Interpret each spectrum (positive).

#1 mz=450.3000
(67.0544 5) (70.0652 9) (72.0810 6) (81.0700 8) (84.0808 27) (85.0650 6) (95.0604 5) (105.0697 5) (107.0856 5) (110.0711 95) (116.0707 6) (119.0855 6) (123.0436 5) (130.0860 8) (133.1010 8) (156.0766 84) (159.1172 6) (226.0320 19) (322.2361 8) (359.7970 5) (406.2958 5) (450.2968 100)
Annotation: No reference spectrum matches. No confident formula. Small ions: 159.1172 C12H15+, 156.0766 C6H10N3O2+, 133.1010 C10H13+, 130.0860 C6H12NO2+, 119.0855 C9H11+, 116.0707 C5H10NO2+, 110.0711 C5H8N3+, 107.0856 C8H11+, 105.0697 C8H9+, 95.0604 C5H7N2+, 85.0650 C5H9O+, 84.0808 C5H10N+, 81.0700 C6H9+, 72.0810 C4H10N+, 70.0652 C4H8N+, 67.0544 C5H7+. Commonly read as 110.0711 (histidine immonium), 84.0808 (lysine or pipecolate immonium), though other structures fit. It comes off at 3.7 min.

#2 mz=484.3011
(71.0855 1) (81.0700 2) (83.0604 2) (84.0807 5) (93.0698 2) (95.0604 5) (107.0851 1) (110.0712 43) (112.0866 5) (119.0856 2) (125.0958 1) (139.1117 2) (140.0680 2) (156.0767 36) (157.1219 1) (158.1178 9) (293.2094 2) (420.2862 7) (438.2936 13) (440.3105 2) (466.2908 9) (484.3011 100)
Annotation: Ion C24H42N3O7+, likely [M+H]+ of C24H41N3O7; structure open. Class: Carboxylic acids and derivatives. This scan alone may not settle the call. It comes off at 3.5 min.
Assigned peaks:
- 484.3011 = precursor
- 466.2908 = C24H40N3O6+ loss of H2O
- 420.2862 = C23H38N3O4+ loss of CH2O2 + H2O
- 158.1178 = C8H16NO2+
- 156.0767 = C6H10N3O2+
- 139.1117 = C9H15O+
- 119.0856 = C9H11+
- 112.0866 = C5H10N3+
- 110.0712 = C5H8N3+
- 95.0604 = C5H7N2+
- 93.0698 = C7H9+
- 84.0807 = C5H10N+

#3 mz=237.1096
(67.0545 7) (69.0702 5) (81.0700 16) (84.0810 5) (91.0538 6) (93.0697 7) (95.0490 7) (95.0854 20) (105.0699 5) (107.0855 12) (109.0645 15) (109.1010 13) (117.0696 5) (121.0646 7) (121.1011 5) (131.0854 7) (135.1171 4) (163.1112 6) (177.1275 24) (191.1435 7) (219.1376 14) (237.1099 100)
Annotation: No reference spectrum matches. No confident formula. Small ions: 135.1171 C10H15+, 121.1011 C9H13+, 109.1010 C8H13+, 109.0645 C7H9O+, 107.0855 C8H11+, 95.0854 C7H11+, 95.0490 C6H7O+, 93.0697 C7H9+, 84.0810 C5H10N+, 81.0700 C6H9+, 69.0702 C5H9+, 67.0545 C5H7+. Commonly read as 84.0810 (lysine or pipecolate immonium), though other structures fit. It comes off at 3.6 min.

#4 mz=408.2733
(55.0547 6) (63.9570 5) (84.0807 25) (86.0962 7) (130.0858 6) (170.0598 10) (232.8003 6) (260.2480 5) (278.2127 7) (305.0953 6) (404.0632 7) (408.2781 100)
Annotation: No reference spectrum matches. Tentative formulas, best first: C23H38NO5+, score 0.61. If C23H38NO5+: fragments: 170.0598 C11H8NO+, 130.0858 C6H12NO2+, 86.0962 C5H12N+, 84.0807 C5H10N+, 55.0547 C4H7+. It comes off at 3.6 min.

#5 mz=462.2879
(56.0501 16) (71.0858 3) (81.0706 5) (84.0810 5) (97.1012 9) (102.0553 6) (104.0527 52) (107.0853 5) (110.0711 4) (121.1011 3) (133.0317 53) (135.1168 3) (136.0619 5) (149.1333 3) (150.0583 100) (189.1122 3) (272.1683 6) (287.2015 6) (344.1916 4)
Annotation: Best ion formula, uncertain: C23H44NO6S+. It comes off at 3.5 min.
Assigned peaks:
- 272.1683 = C14H26NO2S+
- 150.0583 = C5H12NO2S+
- 133.0317 = C5H9O2S+
- 107.0853 = C8H11+
- 104.0527 = C4H10NS+
- 102.0553 = C4H8NO2+
- 97.1012 = C7H13+
- 84.0810 = C5H10N+
- 81.0706 = C6H9+
- 56.0501 = C3H6N+

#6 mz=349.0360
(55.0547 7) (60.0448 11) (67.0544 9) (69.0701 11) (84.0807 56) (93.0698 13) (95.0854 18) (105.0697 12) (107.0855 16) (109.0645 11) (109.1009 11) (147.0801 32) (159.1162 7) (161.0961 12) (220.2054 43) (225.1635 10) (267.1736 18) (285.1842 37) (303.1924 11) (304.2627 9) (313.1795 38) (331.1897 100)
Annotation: Ion formula C12H14KN4O4S+; adduct and structure open. Another ion of the same compound would help confirm this. It comes off at 3.6 min.

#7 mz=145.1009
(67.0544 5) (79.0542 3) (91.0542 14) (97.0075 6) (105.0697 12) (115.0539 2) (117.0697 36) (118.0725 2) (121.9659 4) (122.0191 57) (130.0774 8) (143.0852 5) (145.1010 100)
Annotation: Ion formula C11H13+; adduct and structure open. It comes off at 3.5 min.
Assigned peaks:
- 145.1010 = precursor
- 130.0774 = C10H10+•
- 117.0697 = C9H9+ loss of C2H4
- 115.0539 = C9H7+ loss of C2H6
- 105.0697 = C8H9+ loss of C3H4
- 91.0542 = C7H7+ loss of C4H6
- 79.0542 = C6H7+ loss of C5H6
- 67.0544 = C5H7+ loss of C6H6
Candidates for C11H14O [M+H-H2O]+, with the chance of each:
- 4% 4-methyl-1,2,3,4-tetrahydronaphthalen-1-ol, CC1CCC(O)c2ccccc21
- 4% 1-methyl-3,4-dihydro-2H-naphthalen-1-ol, CC1(O)CCCc2ccccc21
- 3% 2,2-dimethyl-1,3-dihydroinden-1-ol, CC1(C)Cc2ccccc2C1O
- 89% other

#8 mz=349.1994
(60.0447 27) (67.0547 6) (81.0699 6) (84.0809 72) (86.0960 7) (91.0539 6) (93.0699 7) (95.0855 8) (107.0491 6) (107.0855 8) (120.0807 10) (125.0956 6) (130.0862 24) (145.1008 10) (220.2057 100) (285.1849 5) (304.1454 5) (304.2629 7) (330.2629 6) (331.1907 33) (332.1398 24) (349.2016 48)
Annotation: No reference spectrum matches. No confident formula. Small ions: 145.1008 C11H13+, 130.0862 C6H12NO2+, 120.0807 C8H10N+, 107.0855 C8H11+, 107.0491 C7H7O+, 95.0855 C7H11+, 93.0699 C7H9+, 91.0539 C7H7+, 86.0960 C5H12N+, 84.0809 C5H10N+, 81.0699 C6H9+, 67.0547 C5H7+, 60.0447 C2H6NO+. Commonly read as 84.0809 (lysine or pipecolate immonium), though other structures fit. It comes off at 3.7 min.

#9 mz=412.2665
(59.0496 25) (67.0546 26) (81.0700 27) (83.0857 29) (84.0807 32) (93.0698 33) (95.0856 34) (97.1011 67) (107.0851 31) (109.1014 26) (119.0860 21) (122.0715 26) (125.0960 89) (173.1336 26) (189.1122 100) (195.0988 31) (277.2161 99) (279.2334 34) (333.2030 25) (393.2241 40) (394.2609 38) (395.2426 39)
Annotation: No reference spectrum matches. Tentative formulas, best first: C20H39NNaO6+, score 0.12. Small ions: 125.0960 C8H13O+, 122.0715 C6H8N3+, 119.0860 C9H11+, 109.1014 C8H13+, 107.0851 C8H11+, 97.1011 C7H13+, 95.0856 C7H11+, 93.0698 C7H9+, 84.0807 C5H10N+, 83.0857 C6H11+, 81.0700 C6H9+, 67.0546 C5H7+, 59.0496 C3H7O+. Commonly read as 84.0807 (lysine or pipecolate immonium), though other structures fit. It comes off at 3.7 min.

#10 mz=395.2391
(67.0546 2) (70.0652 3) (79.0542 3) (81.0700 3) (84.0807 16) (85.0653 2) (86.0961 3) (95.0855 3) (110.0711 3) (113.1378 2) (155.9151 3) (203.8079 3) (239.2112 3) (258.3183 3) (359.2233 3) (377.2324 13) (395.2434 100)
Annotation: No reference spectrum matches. No confident formula. Small ions: 110.0711 C5H8N3+, 95.0855 C7H11+, 86.0961 C5H12N+, 85.0653 C5H9O+, 84.0807 C5H10N+, 81.0700 C6H9+, 79.0542 C6H7+, 70.0652 C4H8N+, 67.0546 C5H7+. Commonly read as 110.0711 (histidine immonium), 86.0961 (leucine or isoleucine immonium), 84.0807 (lysine or pipecolate immonium), though other structures fit. It comes off at 3.5 min.

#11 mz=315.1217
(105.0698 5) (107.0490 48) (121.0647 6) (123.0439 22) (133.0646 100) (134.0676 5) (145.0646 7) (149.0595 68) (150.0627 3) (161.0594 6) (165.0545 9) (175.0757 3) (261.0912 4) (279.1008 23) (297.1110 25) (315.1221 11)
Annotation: [M+H]+ of C18H18O5; a weak lead is 6-Hydroxyenterolactone, O=C1OCC(Cc2cccc(O)c2)C1Cc1cc(O)ccc1O or something close to it. Class: Furanoid lignans. It comes off at 3.6 min.
Assigned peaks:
- 315.1221 = precursor
- 297.1110 = C18H17O4+ loss of H2O
- 279.1008 = C18H15O3+ loss of 2 H2O
- 165.0545 = C9H9O3+
- 161.0594 = C10H9O2+
- 149.0595 = C9H9O2+
- 145.0646 = C10H9O+
- 133.0646 = C9H9O+
- 123.0439 = C7H7O2+
- 121.0647 = C8H9O+
- 107.0490 = C7H7O+
- 105.0698 = C8H9+
Candidates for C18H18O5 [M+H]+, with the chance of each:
- 26% 5-Hydroxyenterolactone, O=C1OCC(Cc2cccc(O)c2)C1Cc1cc(O)cc(O)c1
- 10% 4'-Hydroxyenterolactone, O=C1OCC(Cc2ccc(O)c(O)c2)C1Cc1cccc(O)c1
- 8% 4-Hydroxyenterolactone, O=C1OCC(Cc2cccc(O)c2)C1Cc1ccc(O)c(O)c1
- 4% 6'-Hydroxyenterolactone, O=C1OCC(Cc2cc(O)ccc2O)C1Cc1cccc(O)c1
- 4% 6-Hydroxyenterolactone, O=C1OCC(Cc2cccc(O)c2)C1Cc1cc(O)ccc1O
- 48% other

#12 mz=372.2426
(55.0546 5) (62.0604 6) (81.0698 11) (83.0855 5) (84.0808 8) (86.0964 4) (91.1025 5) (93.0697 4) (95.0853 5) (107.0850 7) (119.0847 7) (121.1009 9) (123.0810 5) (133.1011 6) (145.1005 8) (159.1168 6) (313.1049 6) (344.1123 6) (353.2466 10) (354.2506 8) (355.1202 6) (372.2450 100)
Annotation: Best ion formula, uncertain: C25H30N3+. It comes off at 3.6 min.
Assigned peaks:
- 372.2450 = precursor
- 159.1168 = C12H15+
- 145.1005 = C11H13+
- 133.1011 = C10H13+
- 121.1009 = C9H13+
- 119.0847 = C9H11+
- 107.0850 = C8H11+
- 95.0853 = C7H11+
- 93.0697 = C7H9+
- 86.0964 = C5H12N+
- 84.0808 = C5H10N+
- 83.0855 = C6H11+
- 81.0698 = C6H9+
- 55.0546 = C4H7+

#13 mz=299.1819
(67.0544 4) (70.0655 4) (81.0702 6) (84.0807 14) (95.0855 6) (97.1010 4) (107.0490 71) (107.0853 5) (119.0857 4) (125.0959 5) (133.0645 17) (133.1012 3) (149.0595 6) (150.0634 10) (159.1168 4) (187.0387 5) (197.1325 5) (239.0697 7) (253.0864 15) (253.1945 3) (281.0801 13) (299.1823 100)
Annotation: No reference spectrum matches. No confident formula. Small ions: 159.1168 C12H15+, 119.0857 C9H11+, 107.0853 C8H11+, 97.1010 C7H13+, 95.0855 C7H11+, 84.0807 C5H10N+, 81.0702 C6H9+, 70.0655 C4H8N+, 67.0544 C5H7+. Commonly read as 84.0807 (lysine or pipecolate immonium), though other structures fit. It comes off at 3.6 min.

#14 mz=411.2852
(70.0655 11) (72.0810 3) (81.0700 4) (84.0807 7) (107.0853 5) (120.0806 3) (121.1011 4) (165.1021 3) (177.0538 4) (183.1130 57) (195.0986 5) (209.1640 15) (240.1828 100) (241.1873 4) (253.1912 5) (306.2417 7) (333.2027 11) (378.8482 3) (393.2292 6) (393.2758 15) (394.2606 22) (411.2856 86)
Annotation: Best ion formula, uncertain: C22H39N2O5+. This scan alone may not settle the call. It comes off at 3.6 min.
Assigned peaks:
- 411.2856 = precursor
- 393.2758 = C22H37N2O4+ loss of H2O
- 306.2417 = C19H32NO2+
- 253.1912 = C14H25N2O2+
- 209.1640 = C12H21N2O+
- 183.1130 = C9H15N2O2+
- 121.1011 = C9H13+
- 107.0853 = C8H11+
- 84.0807 = C5H10N+
- 70.0655 = C4H8N+

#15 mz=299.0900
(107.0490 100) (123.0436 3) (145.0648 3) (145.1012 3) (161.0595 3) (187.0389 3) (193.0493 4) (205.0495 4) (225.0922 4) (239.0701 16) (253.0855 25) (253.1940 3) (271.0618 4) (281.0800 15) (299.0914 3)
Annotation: Ion C17H15O5+, likely [M+H]+ of C17H14O5; structure open. It comes off at 3.5 min.
Assigned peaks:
- 299.0914 = precursor
- 281.0800 = C17H13O4+ loss of H2O
- 253.0855 = C16H13O3+ loss of CH2O2
- 239.0701 = C15H11O3+ loss of C2H4O2
- 107.0490 = C7H7O+
Candidates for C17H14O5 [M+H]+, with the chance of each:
- 49% O=C1C=C(c2ccc(O)cc2O)C(Cc2ccc(O)cc2)O1
- 4% O=C(O)C=C1c2ccc(O)cc2OC1Cc1ccc(O)cc1
- 3% O=C1OC(Cc2ccc(O)cc2)C(c2ccc(O)cc2)=C1O
- 44% other

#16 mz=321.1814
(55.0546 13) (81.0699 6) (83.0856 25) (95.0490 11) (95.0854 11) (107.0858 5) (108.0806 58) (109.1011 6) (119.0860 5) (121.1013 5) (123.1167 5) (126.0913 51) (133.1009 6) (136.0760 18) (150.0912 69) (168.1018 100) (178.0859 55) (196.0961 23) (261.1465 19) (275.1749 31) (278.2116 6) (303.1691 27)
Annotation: Best ion formula, uncertain: C17H25N2O4+. This scan alone may not settle the call. It comes off at 3.7 min.
Assigned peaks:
- 303.1691 = C17H23N2O3+ loss of H2O
- 275.1749 = C16H23N2O2+ loss of CH2O2
- 196.0961 = C10H14NO3+
- 178.0859 = C10H12NO2+
- 168.1018 = C9H14NO2+
- 150.0912 = C9H12NO+
- 136.0760 = C8H10NO+
- 133.1009 = C10H13+
- 126.0913 = C7H12NO+
- 123.1167 = C9H15+
- 121.1013 = C9H13+
- 119.0860 = C9H11+
- 109.1011 = C8H13+
- 108.0806 = C7H10N+
- 107.0858 = C8H11+
- 95.0854 = C7H11+
- 95.0490 = C6H7O+
- 83.0856 = C6H11+
- 81.0699 = C6H9+
- 55.0546 = C4H7+

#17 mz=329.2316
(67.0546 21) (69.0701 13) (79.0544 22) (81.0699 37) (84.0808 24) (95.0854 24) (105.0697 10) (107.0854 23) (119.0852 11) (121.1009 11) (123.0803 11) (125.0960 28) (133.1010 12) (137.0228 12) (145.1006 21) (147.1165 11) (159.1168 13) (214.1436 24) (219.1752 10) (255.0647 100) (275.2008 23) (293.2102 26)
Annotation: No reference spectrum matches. No confident formula. Neutral losses: 2 H2O to 293.2102, 3 H2O to 275.2008. Small ions: 159.1168 C12H15+, 125.0960 C8H13O+, 123.0803 C8H11O+, 121.1009 C9H13+, 119.0852 C9H11+, 107.0854 C8H11+, 105.0697 C8H9+, 95.0854 C7H11+, 84.0808 C5H10N+, 81.0699 C6H9+, 79.0544 C6H7+, 69.0701 C5H9+, 67.0546 C5H7+. Commonly read as 84.0808 (lysine or pipecolate immonium), though other structures fit. It comes off at 3.6 min.

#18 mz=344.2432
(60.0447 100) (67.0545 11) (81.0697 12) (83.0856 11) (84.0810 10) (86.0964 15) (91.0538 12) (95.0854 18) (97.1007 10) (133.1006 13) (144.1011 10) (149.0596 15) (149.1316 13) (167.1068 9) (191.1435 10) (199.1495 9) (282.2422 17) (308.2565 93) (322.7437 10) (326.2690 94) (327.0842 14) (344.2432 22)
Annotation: Best ion formula, uncertain: C18H34NO5+. It comes off at 3.6 min.
Assigned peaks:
- 344.2432 = precursor
- 282.2422 = C17H32NO2+ loss of CH2O3
- 167.1068 = C10H15O2+
- 149.1316 = C11H17+
- 149.0596 = C9H9O2+
- 144.1011 = C7H14NO2+
- 133.1006 = C10H13+
- 97.1007 = C7H13+
- 95.0854 = C7H11+
- 91.0538 = C7H7+
- 86.0964 = C5H12N+
- 84.0810 = C5H10N+
- 83.0856 = C6H11+
- 81.0697 = C6H9+
- 67.0545 = C5H7+
- 60.0447 = C2H6NO+

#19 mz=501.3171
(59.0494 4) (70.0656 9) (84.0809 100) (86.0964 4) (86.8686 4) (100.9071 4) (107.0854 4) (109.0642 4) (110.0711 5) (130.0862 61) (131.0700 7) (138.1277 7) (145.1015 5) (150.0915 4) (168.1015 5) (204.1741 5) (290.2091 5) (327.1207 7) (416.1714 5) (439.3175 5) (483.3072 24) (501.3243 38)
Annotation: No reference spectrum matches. Tentative formulas, best first: C25H45N2O8+, score 0.52. Top candidate: [M+H]+ of C25H44N2O8. If C25H45N2O8+: peaks explained: 483.3072 C25H43N2O7+, 439.3175 C24H43N2O5+, 204.1741 C14H22N+, 168.1015 C9H14NO2+, 145.1015 C11H13+, 138.1277 C9H16N+, 131.0700 C6H11O3+, 130.0862 C6H12NO2+, 84.0809 C5H10N+, 70.0656 C4H8N+. Neutral losses: H2O to 483.3072. It comes off at 3.6 min.

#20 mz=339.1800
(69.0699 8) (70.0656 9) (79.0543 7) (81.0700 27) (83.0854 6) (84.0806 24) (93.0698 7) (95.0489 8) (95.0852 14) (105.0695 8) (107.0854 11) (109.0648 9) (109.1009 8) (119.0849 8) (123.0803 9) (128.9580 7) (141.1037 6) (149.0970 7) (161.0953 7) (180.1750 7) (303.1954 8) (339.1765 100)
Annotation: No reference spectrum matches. No confident formula. Small ions: 123.0803 C8H11O+, 119.0849 C9H11+, 109.1009 C8H13+, 109.0648 C7H9O+, 107.0854 C8H11+, 105.0695 C8H9+, 95.0852 C7H11+, 95.0489 C6H7O+, 93.0698 C7H9+, 84.0806 C5H10N+, 83.0854 C6H11+, 81.0700 C6H9+, 79.0543 C6H7+, 70.0656 C4H8N+, 69.0699 C5H9+. Commonly read as 84.0806 (lysine or pipecolate immonium), 70.0656 (proline immonium), though other structures fit. It comes off at 3.6 min.

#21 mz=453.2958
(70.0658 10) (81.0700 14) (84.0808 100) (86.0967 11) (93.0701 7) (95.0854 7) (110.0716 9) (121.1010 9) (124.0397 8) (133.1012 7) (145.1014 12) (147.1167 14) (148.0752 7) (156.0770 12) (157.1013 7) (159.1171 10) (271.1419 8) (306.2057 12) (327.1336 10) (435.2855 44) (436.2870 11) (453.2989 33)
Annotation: Best ion formula, uncertain: C24H41N2O6+. This scan alone may not settle the call. It comes off at 3.6 min.
Assigned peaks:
- 453.2989 = precursor
- 435.2855 = C24H39N2O5+ loss of H2O
- 306.2057 = C18H28NO3+
- 159.1171 = C12H15+
- 157.1013 = C12H13+
- 148.0752 = C9H10NO+
- 147.1167 = C11H15+
- 145.1014 = C11H13+
- 133.1012 = C10H13+
- 124.0397 = C6H6NO2+
- 121.1010 = C9H13+
- 95.0854 = C7H11+
- 93.0701 = C7H9+
- 86.0967 = C5H12N+
- 84.0808 = C5H10N+
- 81.0700 = C6H9+
- 70.0658 = C4H8N+

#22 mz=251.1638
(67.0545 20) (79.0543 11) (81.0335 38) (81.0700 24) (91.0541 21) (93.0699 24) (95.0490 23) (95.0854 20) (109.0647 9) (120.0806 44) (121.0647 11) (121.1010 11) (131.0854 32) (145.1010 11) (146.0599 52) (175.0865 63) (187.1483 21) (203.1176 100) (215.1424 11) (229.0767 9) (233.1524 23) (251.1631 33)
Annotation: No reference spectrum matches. No confident formula. Neutral losses: H2O to 233.1524, 2 H2O to 215.1424, CH2O2 + H2O to 187.1483. Small ions: 145.1010 C11H13+, 131.0854 C10H11+, 121.1010 C9H13+, 121.0647 C8H9O+, 109.0647 C7H9O+, 95.0854 C7H11+, 95.0490 C6H7O+, 93.0699 C7H9+, 91.0541 C7H7+, 81.0700 C6H9+, 81.0335 C5H5O+, 79.0543 C6H7+, 67.0545 C5H7+. Commonly read as 91.0541 (benzyl or tropylium), though other structures fit. It comes off at 3.5 min.

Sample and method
Source: Mus musculus
Acquired on: Q Exactive
Time: surgery
Latitude and longitude as deposited: 42.06 N, 87.67 W
Material: stool
Sleep: sleep deprivation
Strain: C57BL/6N
Method: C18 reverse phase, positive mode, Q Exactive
Extract: methanol-water (1:1)
Treatment: BBS (control)
Study: ONR Primary - Stool
